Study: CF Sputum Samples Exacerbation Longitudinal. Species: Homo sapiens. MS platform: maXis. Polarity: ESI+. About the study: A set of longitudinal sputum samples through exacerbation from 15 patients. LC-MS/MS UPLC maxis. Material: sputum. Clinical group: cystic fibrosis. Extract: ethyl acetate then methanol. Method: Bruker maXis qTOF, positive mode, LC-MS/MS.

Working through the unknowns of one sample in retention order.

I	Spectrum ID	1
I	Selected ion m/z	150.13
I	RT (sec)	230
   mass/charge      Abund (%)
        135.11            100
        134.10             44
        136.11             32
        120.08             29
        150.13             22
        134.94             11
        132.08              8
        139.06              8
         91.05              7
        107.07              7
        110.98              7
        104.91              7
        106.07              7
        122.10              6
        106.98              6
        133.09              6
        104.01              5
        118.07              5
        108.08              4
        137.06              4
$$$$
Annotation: The ion is C10H16N+. A better scan would help confirm this. Estimated probability 0.95.

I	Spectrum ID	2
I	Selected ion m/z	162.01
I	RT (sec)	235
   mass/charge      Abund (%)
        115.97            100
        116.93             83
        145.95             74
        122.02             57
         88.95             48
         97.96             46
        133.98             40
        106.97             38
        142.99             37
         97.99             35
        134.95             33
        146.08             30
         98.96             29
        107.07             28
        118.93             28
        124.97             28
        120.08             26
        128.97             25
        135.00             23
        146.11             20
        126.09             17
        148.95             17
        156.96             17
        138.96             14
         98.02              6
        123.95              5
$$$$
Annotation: Reads as inorganic or metal-containing ion. Estimated probability 0.65.

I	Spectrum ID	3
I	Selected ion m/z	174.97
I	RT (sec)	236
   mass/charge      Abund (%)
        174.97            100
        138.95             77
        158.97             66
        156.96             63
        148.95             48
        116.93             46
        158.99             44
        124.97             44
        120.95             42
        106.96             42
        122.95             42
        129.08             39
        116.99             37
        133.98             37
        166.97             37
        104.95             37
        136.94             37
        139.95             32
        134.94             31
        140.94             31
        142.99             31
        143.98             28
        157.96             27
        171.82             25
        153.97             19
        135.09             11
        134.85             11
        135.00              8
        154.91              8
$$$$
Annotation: Reads as inorganic or metal-containing ion. Estimated probability 0.65.

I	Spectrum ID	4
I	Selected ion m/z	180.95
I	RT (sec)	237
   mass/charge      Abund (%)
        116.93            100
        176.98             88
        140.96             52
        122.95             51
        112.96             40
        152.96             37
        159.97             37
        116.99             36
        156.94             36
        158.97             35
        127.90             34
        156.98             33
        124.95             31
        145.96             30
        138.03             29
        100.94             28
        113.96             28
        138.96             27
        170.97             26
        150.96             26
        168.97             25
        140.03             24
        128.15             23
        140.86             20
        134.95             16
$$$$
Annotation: Reads as inorganic or metal-containing ion. Estimated probability 0.65.

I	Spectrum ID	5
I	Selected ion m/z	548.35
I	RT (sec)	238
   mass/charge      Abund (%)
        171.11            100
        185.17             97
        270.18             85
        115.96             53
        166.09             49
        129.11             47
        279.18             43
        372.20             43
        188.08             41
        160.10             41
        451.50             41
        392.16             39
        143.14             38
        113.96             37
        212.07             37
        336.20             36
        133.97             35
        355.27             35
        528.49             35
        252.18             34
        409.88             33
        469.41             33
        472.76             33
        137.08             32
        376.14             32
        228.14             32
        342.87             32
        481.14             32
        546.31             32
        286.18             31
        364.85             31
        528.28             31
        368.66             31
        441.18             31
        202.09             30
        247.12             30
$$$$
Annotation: The ion is C28H46N5O6+. A better scan would help confirm this.

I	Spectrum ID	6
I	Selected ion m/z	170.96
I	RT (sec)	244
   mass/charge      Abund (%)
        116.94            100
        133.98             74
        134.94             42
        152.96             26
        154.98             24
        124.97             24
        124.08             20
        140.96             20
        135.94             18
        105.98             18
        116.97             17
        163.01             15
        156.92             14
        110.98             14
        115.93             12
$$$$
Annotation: Reads as inorganic or metal-containing ion. Estimated probability 0.65.

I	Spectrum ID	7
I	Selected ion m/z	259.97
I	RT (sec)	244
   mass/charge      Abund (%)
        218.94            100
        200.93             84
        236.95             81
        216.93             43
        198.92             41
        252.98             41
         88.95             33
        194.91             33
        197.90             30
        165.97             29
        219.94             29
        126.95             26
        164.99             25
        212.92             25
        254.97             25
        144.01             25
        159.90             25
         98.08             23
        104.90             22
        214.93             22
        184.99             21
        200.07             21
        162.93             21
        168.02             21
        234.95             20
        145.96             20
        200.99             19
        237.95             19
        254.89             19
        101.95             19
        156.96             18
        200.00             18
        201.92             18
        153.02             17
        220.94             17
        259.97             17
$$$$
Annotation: Reads as inorganic or metal-containing ion. Estimated probability 0.65.

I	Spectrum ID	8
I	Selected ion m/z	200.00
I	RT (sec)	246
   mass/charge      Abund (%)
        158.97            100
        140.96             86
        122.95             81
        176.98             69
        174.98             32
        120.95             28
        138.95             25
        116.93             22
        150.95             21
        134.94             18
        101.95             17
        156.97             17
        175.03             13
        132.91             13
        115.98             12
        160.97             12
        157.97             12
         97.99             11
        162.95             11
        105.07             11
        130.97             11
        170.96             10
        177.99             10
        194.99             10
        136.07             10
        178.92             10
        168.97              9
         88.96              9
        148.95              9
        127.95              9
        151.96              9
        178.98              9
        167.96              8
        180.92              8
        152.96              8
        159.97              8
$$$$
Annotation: Reads as inorganic or metal-containing ion. Estimated probability 0.80.
